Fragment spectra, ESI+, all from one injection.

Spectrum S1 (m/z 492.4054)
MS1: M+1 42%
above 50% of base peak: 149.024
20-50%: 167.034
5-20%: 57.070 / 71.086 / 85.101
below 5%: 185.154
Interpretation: Tentatively Diundecyl phthalate, CCCCCCCCCCCOC(=O)c1ccccc1C(=O)OCCCCCCCCCCC or a related isomer (C30H50O4, [M+NH4]+). Class: Benzene and substituted derivatives. tR 1.0 min. CE 30.
Possible structures for C30H50O4 [M+NH4]+ (probability): Diundecyl phthalate, CCCCCCCCCCCOC(=O)c1ccccc1C(=O)OCCCCCCCCCCC 52%; bis(9-methyldecyl) benzene-1,2-dicarboxylate, CC(C)CCCCCCCCOC(=O)c1ccccc1C(=O)OCCCCCCCCC(C)C 3%; none of these 45%
Fragment ions: m/z 57.070 C4H9+; m/z 71.086 C5H11+; m/z 85.101 C6H13+; m/z 149.024 C8H5O3+; m/z 167.034 C8H7O4+

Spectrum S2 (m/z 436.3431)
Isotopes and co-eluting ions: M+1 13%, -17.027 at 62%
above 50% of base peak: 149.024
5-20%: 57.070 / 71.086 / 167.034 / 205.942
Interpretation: C26H46NO4+; most likely C26H42O4 as [M+NH4]+. No structure assigned. Class: Benzene and substituted derivatives. tR 1.0 min. CE 30.
Possible structures for C26H42O4 [M+NH4]+ (probability): Dinonyl phthalate, CCCCCCCCCOC(=O)c1ccccc1C(=O)OCCCCCCCCC 11%; Octyl decyl phthalate, CCCCCCCCCCOC(=O)c1ccccc1C(=O)OCCCCCCCC 5%; 1-O-heptyl 2-O-undecyl benzene-1,2-dicarboxylate, CCCCCCCCCCCOC(=O)c1ccccc1C(=O)OCCCCCCC 4%; bis(2-ethylheptyl) benzene-1,2-dicarboxylate, CCCCCC(CC)COC(=O)c1ccccc1C(=O)OCC(CC)CCCCC 3%; none of these 77%
Fragment ions: m/z 57.070 C4H9+; m/z 71.086 C5H11+; m/z 149.024 C8H5O3+; m/z 167.034 C8H7O4+

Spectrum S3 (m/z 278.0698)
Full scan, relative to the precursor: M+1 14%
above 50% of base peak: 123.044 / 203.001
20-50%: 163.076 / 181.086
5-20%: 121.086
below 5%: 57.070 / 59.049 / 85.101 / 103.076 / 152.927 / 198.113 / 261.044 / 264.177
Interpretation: C10H16NO6S+; most likely C10H12O6S as [M+NH4]+. No structure assigned. Class: Organic sulfuric acids and derivatives. tR 1.0 min. CE 30.
Possible structures for C10H12O6S [M+NH4]+ (probability): CC(=O)CCc1ccc(O)c(OS(=O)(=O)O)c1 (in silico) 11%; CC(=O)CCc1ccc(OS(=O)(=O)O)c(O)c1 (in silico) 8%; none of these 81%
Fragment ions: m/z 59.049 C3H7O+; m/z 121.086 C5H13O3+; m/z 123.044 C7H7O2+; m/z 181.086 C10H13O3+; m/z 198.113 C10H16NO3+; m/z 203.001 C7H7O5S+; m/z 261.044 C10H13O6S+

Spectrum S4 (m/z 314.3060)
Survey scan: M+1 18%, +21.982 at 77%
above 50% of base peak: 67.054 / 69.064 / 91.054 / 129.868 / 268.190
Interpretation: Tentative composition C19H40NO2+. Much of the strong signal is not assigned to this ion. tR 1.0 min. CE 30.

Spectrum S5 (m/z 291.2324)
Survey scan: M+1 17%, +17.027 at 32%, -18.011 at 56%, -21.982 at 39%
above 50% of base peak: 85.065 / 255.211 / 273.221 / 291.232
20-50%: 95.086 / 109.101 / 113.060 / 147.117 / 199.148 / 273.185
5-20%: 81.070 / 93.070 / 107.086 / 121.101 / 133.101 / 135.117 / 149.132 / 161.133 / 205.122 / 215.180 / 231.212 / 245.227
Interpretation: C19H31O2+; most likely C19H30O2 as [M+H]+. No structure assigned. tR 1.0 min. CE 30.
Fragment ions: m/z 81.070 C6H9+; m/z 85.065 C5H9O+; m/z 93.070 C7H9+; m/z 95.086 C7H11+; m/z 107.086 C8H11+; m/z 109.101 C8H13+; m/z 113.060 C6H9O2+; m/z 121.101 C9H13+; m/z 133.101 C10H13+; m/z 135.117 C10H15+; m/z 147.117 C11H15+; m/z 149.132 C11H17+; m/z 161.133 C12H17+; m/z 205.122 C13H17O2+; m/z 215.180 C16H23+; m/z 231.212 C17H27+; m/z 245.227 C18H29+; m/z 255.211 C19H27+; m/z 273.221 C19H29O+; m/z 291.232 C19H31O2+ (precursor)

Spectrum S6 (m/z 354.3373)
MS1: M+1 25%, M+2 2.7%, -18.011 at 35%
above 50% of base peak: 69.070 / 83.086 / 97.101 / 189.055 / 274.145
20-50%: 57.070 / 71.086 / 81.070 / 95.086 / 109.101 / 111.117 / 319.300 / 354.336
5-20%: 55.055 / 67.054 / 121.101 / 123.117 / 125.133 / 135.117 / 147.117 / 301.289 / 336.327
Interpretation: Ion formula C22H44NO2+; adduct and structure open. This scan alone may not settle the call. tR 1.1 min. CE 30.
Fragment ions: m/z 55.055 C4H7+; m/z 57.070 C4H9+; m/z 67.054 C5H7+; m/z 69.070 C5H9+; m/z 71.086 C5H11+; m/z 81.070 C6H9+; m/z 83.086 C6H11+; m/z 95.086 C7H11+; m/z 97.101 C7H13+; m/z 109.101 C8H13+; m/z 111.117 C8H15+; m/z 121.101 C9H13+; m/z 123.117 C9H15+; m/z 125.133 C9H17+; m/z 135.117 C10H15+; m/z 147.117 C11H15+; m/z 301.289 C22H37+; m/z 319.300 C22H39O+; m/z 336.327 C22H42NO+; m/z 354.336 C22H44NO2+ (precursor)

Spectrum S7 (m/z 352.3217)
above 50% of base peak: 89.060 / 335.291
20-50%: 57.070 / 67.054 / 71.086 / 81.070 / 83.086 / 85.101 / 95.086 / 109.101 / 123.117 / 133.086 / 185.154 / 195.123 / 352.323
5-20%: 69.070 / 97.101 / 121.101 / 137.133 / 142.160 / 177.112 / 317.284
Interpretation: Ion formula C22H42NO2+; adduct and structure open. The spectrum may be mixed. tR 1.1 min. CE 30.
Fragment ions: m/z 57.070 C4H9+; m/z 67.054 C5H7+; m/z 69.070 C5H9+; m/z 71.086 C5H11+; m/z 81.070 C6H9+; m/z 83.086 C6H11+; m/z 85.101 C6H13+; m/z 95.086 C7H11+; m/z 97.101 C7H13+; m/z 109.101 C8H13+; m/z 121.101 C9H13+; m/z 123.117 C9H15+; m/z 137.133 C10H17+; m/z 185.154 C11H21O2+; m/z 317.284 C22H37O+; m/z 352.323 C22H42NO2+ (precursor)

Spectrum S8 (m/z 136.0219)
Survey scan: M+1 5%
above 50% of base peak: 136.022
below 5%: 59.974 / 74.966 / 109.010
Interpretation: Tentative composition C7H6NS+. tR 1.1 min. CE 30.
Fragment ions: m/z 109.010 C6H5S+; m/z 136.022 C7H6NS+ (precursor)

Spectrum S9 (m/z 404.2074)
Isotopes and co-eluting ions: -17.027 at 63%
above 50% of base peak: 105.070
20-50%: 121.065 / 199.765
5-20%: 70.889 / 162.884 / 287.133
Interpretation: Tentative composition C22H30NO6+. This ion alone may not settle the call. tR 1.2 min. CE 30.
Fragment ions: m/z 105.070 C8H9+; m/z 121.065 C8H9O+

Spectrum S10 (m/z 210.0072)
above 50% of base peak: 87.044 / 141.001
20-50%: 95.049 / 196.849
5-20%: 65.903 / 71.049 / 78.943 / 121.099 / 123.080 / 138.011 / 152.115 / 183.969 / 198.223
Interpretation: By mass alone: 87.044 C4H7O2+, 71.049 C4H7O+. No formula scored well. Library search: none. tR 1.2 min. CE 30.

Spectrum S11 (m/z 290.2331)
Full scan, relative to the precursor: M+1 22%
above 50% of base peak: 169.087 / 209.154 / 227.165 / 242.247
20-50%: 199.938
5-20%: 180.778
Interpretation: Tentative composition C15H32NO4+. This ion alone may not settle the call. tR 1.2 min. CE 30.
Fragment ions: m/z 209.154 C13H21O2+; m/z 227.165 C13H23O3+

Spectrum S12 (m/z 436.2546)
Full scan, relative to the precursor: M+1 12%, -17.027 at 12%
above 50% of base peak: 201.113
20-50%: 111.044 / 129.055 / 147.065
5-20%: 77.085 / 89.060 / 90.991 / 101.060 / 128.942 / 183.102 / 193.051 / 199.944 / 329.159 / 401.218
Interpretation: Likely (AA-BD)2 linear, O=C(O)CCCCC(=O)OCCCCOC(=O)CCCCC(=O)OCCCCO (C20H34O9, [M+NH4]+). Class: Hydroxy acids and derivatives. tR 1.3 min. CE 30.
Possible structures for C20H34O9 [M+NH4]+ (probability): (AA-BD)2 linear, O=C(O)CCCCC(=O)OCCCCOC(=O)CCCCC(=O)OCCCCO 81%; none of these 19%
Fragment ions: m/z 89.060 C4H9O2+; m/z 101.060 C5H9O2+ (*CCCCC(=O)O); m/z 111.044 C6H7O2+; m/z 129.055 C6H9O3+; m/z 147.065 C6H11O4+ (*OC(=O)CCCCC(=O)O); m/z 183.102 C10H15O3+; m/z 201.113 C10H17O4+; m/z 401.218 C20H33O8+

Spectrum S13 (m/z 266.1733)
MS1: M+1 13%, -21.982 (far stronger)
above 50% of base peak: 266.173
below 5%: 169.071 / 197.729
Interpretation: Ion formula C13H25NNaO3+; adduct and structure open. This ion alone may not settle the call. tR 1.4 min. CE 30.

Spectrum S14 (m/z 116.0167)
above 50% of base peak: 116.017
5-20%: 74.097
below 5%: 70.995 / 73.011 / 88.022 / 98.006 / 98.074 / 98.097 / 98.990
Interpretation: C4H6NOS+; most likely C4H5NOS as [M+H]+. No structure assigned. tR 1.4 min. CE 30.
Possible structures for C4H5NOS [M+H]+ (probability): 3-sulfanylidenepyrrolidin-2-one, O=C1NCCC1=S 7%; 6H-thiazin-3-one, O=C1C=CCSN1 6%; 4-methyl-5H-1,3-thiazol-2-one, CC1=NC(=O)SC1 5%; none of these 82%
Fragment ions: m/z 70.995 C3H3S+; m/z 73.011 C3H5S+; m/z 88.022 C3H6NS+; m/z 98.006 C4H4NS+; m/z 98.990 C4H3OS+; m/z 116.017 C4H6NOS+ (precursor)

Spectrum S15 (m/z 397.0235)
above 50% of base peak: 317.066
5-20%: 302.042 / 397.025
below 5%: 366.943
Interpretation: C16H13O10S+; most likely C16H12O10S as [M+H]+. No structure assigned. tR 1.4 min. CE 30.
Possible structures for C16H12O10S [M+H]+ (probability): Persicarin, COc1cc(-c2oc3cc(O)cc(O)c3c(=O)c2OS(=O)(=O)O)ccc1O 38%; Tamarixetin 3-O-sulfate, COc1ccc(-c2oc3cc(O)cc(O)c3c(=O)c2OS(=O)(=O)O)cc1O 8%; COc1cc(-c2oc3cc(O)cc(OS(=O)(=O)O)c3c(=O)c2O)ccc1O 8%; COc1c(O)cc2oc(-c3cccc(OS(=O)(=O)O)c3)c(O)c(=O)c2c1O 6%; none of these 40%
Fragment ions: m/z 317.066 C16H13O7+; m/z 397.025 C16H13O10S+ (precursor)

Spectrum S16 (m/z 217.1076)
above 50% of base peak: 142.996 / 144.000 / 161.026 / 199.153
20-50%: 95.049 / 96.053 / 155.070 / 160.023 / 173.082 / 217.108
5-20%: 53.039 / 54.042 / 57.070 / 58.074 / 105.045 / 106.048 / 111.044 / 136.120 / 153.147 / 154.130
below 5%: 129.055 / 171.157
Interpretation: Ion formula C10H17O5+; adduct and structure open. This scan alone may not settle the call. Much of the strong signal is not assigned to this ion. The spectrum may be mixed. tR 1.5 min. CE 30.

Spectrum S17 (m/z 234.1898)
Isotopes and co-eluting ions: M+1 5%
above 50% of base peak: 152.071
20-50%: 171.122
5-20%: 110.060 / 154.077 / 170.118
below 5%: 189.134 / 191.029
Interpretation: Ion formula C11H25N2O3+; adduct and structure open. The selected precursor is its M+1 isotope peak. tR 1.6 min. CE 30.

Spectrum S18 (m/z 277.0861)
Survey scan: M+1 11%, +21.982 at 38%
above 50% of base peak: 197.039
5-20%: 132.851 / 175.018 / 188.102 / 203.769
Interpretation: Formula candidates: C18H13O3+ 0.19. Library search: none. tR 1.7 min. CE 30.

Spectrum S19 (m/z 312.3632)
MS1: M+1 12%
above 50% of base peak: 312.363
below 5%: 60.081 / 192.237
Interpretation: Tentative composition C21H46N+. This scan alone may not settle the call. tR 1.8 min. CE 30.
Possible structures for C21H46N [M]+ (probability): trimethyl(octadecyl)azanium, CCCCCCCCCCCCCCCCCC[N+](C)(C)C 16%; none of these 84%
Fragment ions: m/z 60.081 C3H10N+; m/z 312.363 C21H46N+ (precursor)

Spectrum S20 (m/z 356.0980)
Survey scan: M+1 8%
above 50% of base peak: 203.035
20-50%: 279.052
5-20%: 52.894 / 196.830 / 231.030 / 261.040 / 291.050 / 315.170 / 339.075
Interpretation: Formula candidates: C15H18NO9+ 0.60. Assuming C15H18NO9+: main product ions: 291.050 C14H11O7+, 279.052 C13H11O7+, 261.040 C13H9O6+, 231.030 C12H7O5+, 203.035 C11H7O4+. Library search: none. tR 1.9 min. CE 30.

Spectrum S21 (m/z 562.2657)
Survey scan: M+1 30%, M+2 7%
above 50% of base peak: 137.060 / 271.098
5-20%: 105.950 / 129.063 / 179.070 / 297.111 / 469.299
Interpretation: C29H40NO10+; most likely C29H36O10 as [M+NH4]+. No structure assigned. tR 1.9 min. CE 30.
Possible structures for C29H36O10 [M+NH4]+ (probability): CCOC(c1ccc(OC(CO)C(O)c2ccc(O)c(OC)c2)c(OC)c1)C(CO)c1ccc(O)c(OC)c1 12%; COc1cc(CC(CO)C(CO)Cc2ccc(OC(CO)C(O)c3ccc(O)c(O)c3)c(OC)c2)ccc1O 6%; none of these 82%
Fragment ions: m/z 137.060 C8H9O2+; m/z 179.070 C10H11O3+; m/z 271.098 C16H15O4+

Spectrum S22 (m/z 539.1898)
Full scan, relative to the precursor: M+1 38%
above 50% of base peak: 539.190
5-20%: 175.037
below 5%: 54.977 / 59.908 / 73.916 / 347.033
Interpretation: Tentatively COc1cc(C(O)C(CO)Oc2ccc(C(O)C(CO)c3ccc(O)c(OC)c3)cc2OC)ccc1O or a related isomer (C27H32O10, [M+Na]+). Class: Dibenzylbutane lignans. This ion alone may not settle the call. tR 1.9 min. CE 30.
Fragment ions: m/z 175.037 C8H8NaO3+; m/z 539.190 C27H32NaO10+ (precursor)

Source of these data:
Sample origin: Homo sapiens
Instrument: Thermo Q Exactive Plus Orbitrap
Time: time point 7
Material: jejunum lumen supernatant
Method: HILIC, positive mode
Sample metadata: factor: Time point 7
Study: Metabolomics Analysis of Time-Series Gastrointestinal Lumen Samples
